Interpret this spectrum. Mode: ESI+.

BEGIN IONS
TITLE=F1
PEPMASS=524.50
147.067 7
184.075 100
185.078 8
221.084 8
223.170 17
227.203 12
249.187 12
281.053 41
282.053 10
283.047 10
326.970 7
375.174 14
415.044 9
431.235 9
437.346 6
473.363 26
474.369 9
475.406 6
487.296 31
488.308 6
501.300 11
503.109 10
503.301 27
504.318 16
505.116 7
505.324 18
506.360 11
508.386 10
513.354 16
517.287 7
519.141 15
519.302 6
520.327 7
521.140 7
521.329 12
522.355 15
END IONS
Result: Likely siloxane background ion. A better scan would help confirm this. Confidence 0.93. Retention time: 19.3 min.

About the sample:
Species: Homo sapiens
MS platform: TripleTOF 5600+
Method: SWATH positive mode
Material: serum
Clinical group: NASH with hepatocellular carcinoma
Data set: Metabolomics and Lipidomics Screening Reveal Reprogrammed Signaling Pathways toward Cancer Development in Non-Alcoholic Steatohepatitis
